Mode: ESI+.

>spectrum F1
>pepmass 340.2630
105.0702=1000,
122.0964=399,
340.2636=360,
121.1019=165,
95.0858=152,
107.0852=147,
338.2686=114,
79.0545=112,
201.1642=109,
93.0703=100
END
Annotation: Ion C23H34NO+, likely [M+H]+ of C23H33NO; structure open. (p = 0.78). Retention time: 12.5 min.
Assigned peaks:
  79.0545 C6H7+
  93.0703 C7H9+
  95.0858 C7H11+
  105.0702 C8H9+
  107.0852 C8H11+
  122.0964 C8H12N+
  201.1642 C15H21+
  340.2636 C23H34NO+ (precursor)

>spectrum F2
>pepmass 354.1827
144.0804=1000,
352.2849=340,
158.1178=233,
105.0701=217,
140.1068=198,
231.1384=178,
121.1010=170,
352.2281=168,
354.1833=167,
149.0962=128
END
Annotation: Best ion formula, uncertain: C19H29ClNO3+. A better scan would help confirm this. (p = 0.73). Retention time: 12.6 min.
Assigned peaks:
  105.0701 C8H9+
  121.1010 C9H13+
  140.1068 C8H14NO+
  144.0804 C10H10N+
  149.0962 C10H13O+
  158.1178 C8H16NO2+
  231.1384 C15H19O2+
  354.1833 C19H29ClNO3+ (precursor)

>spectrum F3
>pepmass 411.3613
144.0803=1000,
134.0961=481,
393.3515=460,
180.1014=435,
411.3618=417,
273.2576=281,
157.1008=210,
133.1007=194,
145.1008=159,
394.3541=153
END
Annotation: Best ion formula, uncertain: C29H47O+. The call may need more than this one scan. Retention time: 12.9 min.

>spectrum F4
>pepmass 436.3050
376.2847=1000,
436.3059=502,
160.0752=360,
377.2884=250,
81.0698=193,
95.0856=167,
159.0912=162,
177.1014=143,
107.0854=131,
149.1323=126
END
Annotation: Best ion formula, uncertain: C25H42NO5+. (p = 0.53). Retention time: 12.9 min.
Assigned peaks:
  81.0698 C6H9+
  95.0856 C7H11+
  107.0854 C8H11+
  149.1323 C11H17+
  160.0752 C10H10NO+
  376.2847 C23H38NO3+
  436.3059 C25H42NO5+ (precursor)

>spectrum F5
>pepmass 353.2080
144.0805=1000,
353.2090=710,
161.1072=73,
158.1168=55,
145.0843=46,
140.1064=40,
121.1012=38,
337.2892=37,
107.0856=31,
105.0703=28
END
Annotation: Low-mass fragments fit 161.1072 C10H13N2+, 144.0805 C10H10N+. Retention time: 12.7 min.

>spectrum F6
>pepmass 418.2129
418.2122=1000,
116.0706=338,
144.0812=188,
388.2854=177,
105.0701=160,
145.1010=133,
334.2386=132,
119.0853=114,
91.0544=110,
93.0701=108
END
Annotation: Low-mass fragments fit 145.1010 C11H13+, 144.0812 C10H10N+, 119.0853 C9H11+, 116.0706 C5H10NO2+, 105.0701 C8H9+, 93.0701 C7H9+, 91.0544 C7H7+. Possible markers: 91.0544 (benzyl or tropylium). Retention time: 12.5 min.

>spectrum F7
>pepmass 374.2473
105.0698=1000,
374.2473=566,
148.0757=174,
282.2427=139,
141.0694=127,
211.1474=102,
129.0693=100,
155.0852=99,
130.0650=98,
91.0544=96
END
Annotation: Ion C26H32NO+, likely [M+H]+ of C26H31NO; structure open. (p = 0.77). Retention time: 13.3 min.
Assigned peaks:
  91.0544 C7H7+
  105.0698 C8H9+
  129.0693 C10H9+
  130.0650 C9H8N+
  141.0694 C11H9+
  148.0757 C9H10NO+
  155.0852 C12H11+
  211.1474 C16H19+
  374.2473 C26H32NO+ (precursor)

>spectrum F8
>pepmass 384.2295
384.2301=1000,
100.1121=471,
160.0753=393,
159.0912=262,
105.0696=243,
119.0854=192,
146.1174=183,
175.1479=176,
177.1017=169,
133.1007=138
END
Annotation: Low-mass fragments fit 159.0912 C10H11N2+, 146.1174 C7H16NO2+, 133.1007 C10H13+, 119.0854 C9H11+, 105.0696 C8H9+, 100.1121 C6H14N+. Possible markers: 159.0912 (tryptophan immonium). Retention time: 12.8 min.

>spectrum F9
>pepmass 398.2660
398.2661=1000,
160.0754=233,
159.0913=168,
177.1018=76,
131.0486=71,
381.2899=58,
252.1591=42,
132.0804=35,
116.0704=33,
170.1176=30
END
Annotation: Ion C23H37NNaO3+, likely [M+Na]+ of C23H37NO3; structure open. Another ion of the same compound would help confirm this. (p = 0.88). Retention time: 12.7 min.
Assigned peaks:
  116.0704 C5H10NO2+
  131.0486 C9H7O+
  132.0804 C9H10N+
  160.0754 C10H10NO+
  170.1176 C9H16NO2+
  252.1591 C14H22NO3+
  398.2661 C23H37NNaO3+ (precursor)

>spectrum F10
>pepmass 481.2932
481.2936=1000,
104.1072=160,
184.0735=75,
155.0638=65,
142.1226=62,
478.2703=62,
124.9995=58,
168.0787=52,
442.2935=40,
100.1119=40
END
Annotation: Low-mass fragments fit 142.1226 C8H16NO+, 104.1072 C5H14NO+, 100.1119 C6H14N+. Possible markers: 104.1072 (choline). Retention time: 11.4 min.

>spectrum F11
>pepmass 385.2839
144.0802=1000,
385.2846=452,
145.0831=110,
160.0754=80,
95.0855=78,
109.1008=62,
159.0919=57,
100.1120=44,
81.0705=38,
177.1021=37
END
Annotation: Ion C24H37N2O2+, likely [M+H]+ of C24H36N2O2; structure open. Class: Indoles and derivatives. (p = 0.78). Retention time: 13.4 min.
Assigned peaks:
  95.0855 C7H11+
  100.1120 C6H14N+
  109.1008 C8H13+
  144.0802 C10H10N+
  159.0919 C10H11N2+
  160.0754 C10H10NO+
  385.2846 C24H37N2O2+ (precursor)

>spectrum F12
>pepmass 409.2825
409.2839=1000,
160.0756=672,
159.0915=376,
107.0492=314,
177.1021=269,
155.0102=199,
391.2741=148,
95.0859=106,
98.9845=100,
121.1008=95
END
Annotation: Ion C24H38N2NaO2+, likely [M+Na]+ of C24H38N2O2; structure open. Another ion of the same compound would help confirm this. (p = 0.87). Retention time: 12.0 min.
Assigned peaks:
  95.0859 C7H11+
  107.0492 C7H7O+
  121.1008 C9H13+
  159.0915 C10H11N2+
  160.0756 C10H10NO+
  177.1021 C10H13N2O+
  409.2839 C24H38N2NaO2+ (precursor)

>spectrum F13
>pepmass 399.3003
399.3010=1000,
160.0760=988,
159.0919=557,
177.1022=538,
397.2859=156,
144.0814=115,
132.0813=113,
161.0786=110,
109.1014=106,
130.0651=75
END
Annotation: Candidate ion formulas, none certain: C25H39N2O2+ (score 0.47, explains 69%). Low-mass fragments fit 130.0651 C9H8N+, 109.1014 C8H13+. Retention time: 11.9 min.

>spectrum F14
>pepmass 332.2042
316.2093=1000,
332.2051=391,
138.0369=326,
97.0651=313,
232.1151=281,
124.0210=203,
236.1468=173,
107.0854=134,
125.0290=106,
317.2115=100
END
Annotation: Best ion formula, uncertain: C20H30NOS+. (p = 0.58). Retention time: 12.3 min.
Assigned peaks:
  97.0651 C6H9O+
  107.0854 C8H11+
  124.0210 C6H6NS+
  125.0290 C6H7NS+•
  138.0369 C7H8NS+
  232.1151 C14H18NS+
  236.1468 C14H22NS+
  332.2051 C20H30NOS+ (precursor)

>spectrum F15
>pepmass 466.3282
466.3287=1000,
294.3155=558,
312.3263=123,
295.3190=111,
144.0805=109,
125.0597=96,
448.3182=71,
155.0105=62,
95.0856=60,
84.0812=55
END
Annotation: Probably LPE O-18:1, C23H48NO6P, as [M+H]+. (p = 0.84). Retention time: 12.6 min.
Assigned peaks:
  84.0812 C5H10N+
  95.0856 C7H11+
  125.0597 C7H9O2+
  144.0805 C10H10N+
  155.0105 C3H8O5P+
  294.3155 C20H40N+
  312.3263 C20H42NO+
  448.3182 C23H47NO5P+
  466.3287 C23H49NO6P+ (precursor)

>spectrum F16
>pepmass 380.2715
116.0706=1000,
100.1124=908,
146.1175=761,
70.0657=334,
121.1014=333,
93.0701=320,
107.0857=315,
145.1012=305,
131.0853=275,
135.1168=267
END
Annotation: Low-mass fragments fit 146.1175 C7H16NO2+, 145.1012 C11H13+, 135.1168 C10H15+, 131.0853 C10H11+, 121.1014 C9H13+, 116.0706 C5H10NO2+, 107.0857 C8H11+, 100.1124 C6H14N+, 93.0701 C7H9+, 70.0657 C4H8N+. Possible markers: 70.0657 (proline immonium). Retention time: 11.5 min.

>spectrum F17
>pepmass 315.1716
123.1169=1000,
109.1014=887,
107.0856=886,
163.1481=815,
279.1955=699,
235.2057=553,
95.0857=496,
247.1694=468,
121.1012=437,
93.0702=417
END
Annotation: Candidate ion formulas, none certain: C16H28O4P+ (score 0.14, explains 94%). Precursor loses HCl to 279.1955, HPO3 to 235.2057. Low-mass fragments fit 163.1481 C12H19+, 123.1169 C9H15+, 121.1012 C9H13+, 109.1014 C8H13+, 107.0856 C8H11+, 95.0857 C7H11+, 93.0702 C7H9+. Retention time: 12.0 min.

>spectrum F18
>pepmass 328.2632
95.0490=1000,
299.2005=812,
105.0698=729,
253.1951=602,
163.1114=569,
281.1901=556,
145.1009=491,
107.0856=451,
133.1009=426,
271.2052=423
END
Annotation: Low-mass fragments fit 163.1114 C11H15O+, 145.1009 C11H13+, 133.1009 C10H13+, 107.0856 C8H11+, 105.0698 C8H9+, 95.0490 C6H7O+. Retention time: 12.6 min.

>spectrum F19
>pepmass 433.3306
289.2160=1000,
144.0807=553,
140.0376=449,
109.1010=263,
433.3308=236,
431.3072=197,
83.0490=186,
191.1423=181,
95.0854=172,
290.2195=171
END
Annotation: Tentatively Gitogenin, CC1CCC2(OC1)OC1CC3C4CCC5CC(O)C(O)CC5(C)C4CCC3(C)C1C2C or a related isomer (C27H44O4, [M+H]+). (p = 0.51). Retention time: 13.3 min.
Assigned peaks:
  83.0490 C5H7O+
  95.0854 C7H11+
  109.1010 C8H13+
  191.1423 C13H19O+
  289.2160 C19H29O2+
  433.3308 C27H45O4+ (precursor)
Chance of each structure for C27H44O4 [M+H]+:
  Gitogenin, CC1CCC2(OC1)OC1CC3C4CCC5CC(O)C(O)CC5(C)C4CCC3(C)C1C2C (0.41)
  Chlorogenin, CC1CCC2(OC1)OC1CC3C4CC(O)C5CC(O)CCC5(C)C4CCC3(C)C1C2C (0.08)
  5beta-spirostan-1beta,3alpha-diol, CC1CCC2(OC1)OC1CC3C4CCC5CC(O)CC(O)C5(C)C4CCC3(C)C1C2C (0.07)
  Calcitetrol, C=C1C(=CC=C2CCCC3(C)C2CCC3C(C)CCC(O)C(C)(C)O)CC(O)CC1O (0.05)
  CC1CCC2(OC1)OC1CC3C4CCC5(O)CC(O)CCC5(C)C4CCC3(C)C1C2C (0.04)
  other (0.35)

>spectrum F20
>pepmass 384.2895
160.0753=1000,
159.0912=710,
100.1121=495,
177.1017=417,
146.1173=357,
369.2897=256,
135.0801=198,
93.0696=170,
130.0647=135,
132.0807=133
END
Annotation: Low-mass fragments fit 159.0912 C10H11N2+, 146.1173 C7H16NO2+, 135.0801 C9H11O+, 132.0807 C9H10N+, 130.0647 C9H8N+, 100.1121 C6H14N+, 93.0696 C7H9+. Possible markers: 159.0912 (tryptophan immonium). Retention time: 13.0 min.

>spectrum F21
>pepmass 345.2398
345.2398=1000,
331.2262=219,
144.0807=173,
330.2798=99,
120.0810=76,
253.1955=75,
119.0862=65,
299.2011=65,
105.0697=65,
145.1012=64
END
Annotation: Low-mass fragments fit 145.1012 C11H13+, 144.0807 C10H10N+, 120.0810 C8H10N+, 105.0697 C8H9+. Possible markers: 120.0810 (phenylalanine immonium). Retention time: 12.7 min.

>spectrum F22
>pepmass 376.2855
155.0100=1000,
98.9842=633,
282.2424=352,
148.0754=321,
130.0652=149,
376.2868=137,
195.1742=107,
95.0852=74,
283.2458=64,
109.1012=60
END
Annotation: Best ion formula, uncertain: C23H38NO3+. A better scan would help confirm this. Some main peaks are unassigned, so the spectrum may be mixed. Retention time: 13.1 min.

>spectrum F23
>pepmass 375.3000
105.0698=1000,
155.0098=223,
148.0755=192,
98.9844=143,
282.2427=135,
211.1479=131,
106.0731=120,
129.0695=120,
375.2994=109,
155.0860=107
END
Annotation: Ion C23H39N2O2+, likely [M+H]+ of C23H38N2O2; structure open. A better scan would help confirm this. (p = 0.83). Retention time: 13.3 min.
Assigned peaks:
  105.0698 C8H9+
  129.0695 C10H9+
  148.0755 C9H10NO+
  155.0860 C12H11+
  282.2427 C17H32NO2+
  375.2994 C23H39N2O2+ (precursor)

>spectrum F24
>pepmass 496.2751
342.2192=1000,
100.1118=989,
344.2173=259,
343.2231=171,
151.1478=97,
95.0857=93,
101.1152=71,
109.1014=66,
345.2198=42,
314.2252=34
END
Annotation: Low-mass fragments fit 151.1478 C11H19+, 109.1014 C8H13+, 100.1118 C6H14N+, 95.0857 C7H11+. Retention time: 13.2 min.

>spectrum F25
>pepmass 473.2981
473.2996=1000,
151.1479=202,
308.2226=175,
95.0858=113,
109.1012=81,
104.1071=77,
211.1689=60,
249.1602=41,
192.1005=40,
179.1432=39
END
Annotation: Candidate ion formulas, none certain: C27H41N2O5+ (score 0.11, explains 89%). Low-mass fragments fit 151.1479 C11H19+, 109.1012 C8H13+, 104.1071 C5H14NO+, 95.0858 C7H11+. Possible markers: 104.1071 (choline). Retention time: 11.6 min.

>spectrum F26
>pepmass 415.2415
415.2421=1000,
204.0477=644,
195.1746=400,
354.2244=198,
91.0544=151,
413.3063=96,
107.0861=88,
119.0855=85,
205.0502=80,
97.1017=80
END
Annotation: Low-mass fragments fit 119.0855 C9H11+, 107.0861 C8H11+, 97.1017 C7H13+, 91.0544 C7H7+. Possible markers: 91.0544 (benzyl or tropylium). Retention time: 12.1 min.

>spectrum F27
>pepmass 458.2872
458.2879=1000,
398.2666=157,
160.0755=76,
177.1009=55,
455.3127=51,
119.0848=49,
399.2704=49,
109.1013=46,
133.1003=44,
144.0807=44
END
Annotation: Best ion formula, uncertain: C25H41NNaO5+. (p = 0.50). Retention time: 12.9 min.
Assigned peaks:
  109.1013 C8H13+
  119.0848 C9H11+
  133.1003 C10H13+
  144.0807 C10H10N+
  160.0755 C10H10NO+
  458.2879 C25H41NNaO5+ (precursor)
Chance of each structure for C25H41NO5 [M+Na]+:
  CC(=O)OC1CCC2C3CC(O)C4CC5(CCC4(C)C3CCC12C)OCC(C)(C)N5O (0.11)
  other (0.89)

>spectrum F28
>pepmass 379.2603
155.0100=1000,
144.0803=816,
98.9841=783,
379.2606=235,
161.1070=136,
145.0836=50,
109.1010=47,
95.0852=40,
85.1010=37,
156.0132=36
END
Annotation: Best ion formula, uncertain: C19H40O5P+. (p = 0.60). Retention time: 13.0 min.
Assigned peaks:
  95.0852 C7H11+
  98.9841 H4O4P+
  109.1010 C8H13+
  155.0100 C3H8O5P+
  379.2606 C19H40O5P+ (precursor)

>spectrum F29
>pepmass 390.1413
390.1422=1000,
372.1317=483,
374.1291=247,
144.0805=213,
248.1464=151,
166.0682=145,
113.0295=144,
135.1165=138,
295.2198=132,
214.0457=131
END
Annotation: Precursor loses H2O to 372.1317. Low-mass fragments fit 144.0805 C10H10N+, 135.1165 C10H15+. Retention time: 12.3 min.

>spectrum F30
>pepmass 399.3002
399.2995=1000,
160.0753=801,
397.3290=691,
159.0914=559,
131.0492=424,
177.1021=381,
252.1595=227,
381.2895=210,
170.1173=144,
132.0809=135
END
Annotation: Ion C25H39N2O2+, likely [M+H]+ of C25H38N2O2; structure open. (p = 0.75). Retention time: 12.7 min.
Assigned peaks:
  131.0492 C9H7O+
  132.0809 C9H10N+
  159.0914 C10H11N2+
  160.0753 C10H10NO+
  170.1173 C9H16NO2+
  177.1021 C10H13N2O+
  381.2895 C25H37N2O+
  399.2995 C25H39N2O2+ (precursor)

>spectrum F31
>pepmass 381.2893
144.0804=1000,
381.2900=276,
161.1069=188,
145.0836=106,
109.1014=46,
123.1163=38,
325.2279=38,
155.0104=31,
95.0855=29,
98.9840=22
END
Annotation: Ion C25H37N2O+, likely [M+H]+ of C25H36N2O; structure open. (p = 0.73). Retention time: 12.9 min.
Assigned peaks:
  109.1014 C8H13+
  144.0804 C10H10N+
  161.1069 C10H13N2+
  381.2900 C25H37N2O+ (precursor)
Chance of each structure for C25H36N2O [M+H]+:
  CC(C)=CCCC(C)=CCCC(C)CC(=O)NCCc1c[nH]c2ccccc12 (in silico) (0.16)
  other (0.84)

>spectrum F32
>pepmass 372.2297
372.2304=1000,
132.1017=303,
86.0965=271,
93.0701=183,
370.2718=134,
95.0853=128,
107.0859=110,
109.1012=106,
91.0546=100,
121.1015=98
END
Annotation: Low-mass fragments fit 132.1017 C6H14NO2+, 121.1015 C9H13+, 109.1012 C8H13+, 107.0859 C8H11+, 95.0853 C7H11+, 93.0701 C7H9+, 91.0546 C7H7+, 86.0965 C5H12N+. Possible markers: 91.0546 (benzyl or tropylium), 86.0965 (leucine or isoleucine immonium). Retention time: 12.1 min.

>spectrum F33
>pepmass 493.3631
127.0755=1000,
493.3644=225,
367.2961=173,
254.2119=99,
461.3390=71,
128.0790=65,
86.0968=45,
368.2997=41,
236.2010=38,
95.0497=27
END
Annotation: Ion C28H49N2O5+, likely [M+H]+ of C28H48N2O5; structure open. (p = 0.73). Retention time: 11.7 min.
Assigned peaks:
  86.0968 C5H12N+
  127.0755 C7H11O2+
  254.2119 C15H28NO2+
  367.2961 C21H39N2O3+
  493.3644 C28H49N2O5+ (precursor)

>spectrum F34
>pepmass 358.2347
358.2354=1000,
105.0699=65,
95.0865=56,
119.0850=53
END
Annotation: Best ion formula, uncertain: C20H33NNaO3+. (p = 0.90). Retention time: 11.5 min.
Assigned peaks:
  105.0699 C8H9+
  119.0850 C9H11+
  358.2354 C20H33NNaO3+ (precursor)
Chance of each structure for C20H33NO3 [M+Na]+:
  CC(=O)OCC12COC(CN3CCCCC3)C(C(C)=CC1C)C2C (0.11)
  CC12CCC(O)CC1CCC1C2CCC2(C)C(C=NO)CCC12O (0.08)
  CC1(O)CCC2(C)C(CCC3C2CCC2(C)C3CCC2[N+](=O)[O-])C1 (0.07)
  other (0.74)

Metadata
Organism: Callyspongia (sponge)
Study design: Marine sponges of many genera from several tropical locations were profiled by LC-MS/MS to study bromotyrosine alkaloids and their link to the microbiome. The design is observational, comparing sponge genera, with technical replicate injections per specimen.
Sample metadata: material: frozen sponge tissue; extract: dichloromethane-methanol (1:1); setting: Solomon Islands; method: C18 reversed phase, positive ESI, Bruker ImpactII Qq-TOF
Dataset: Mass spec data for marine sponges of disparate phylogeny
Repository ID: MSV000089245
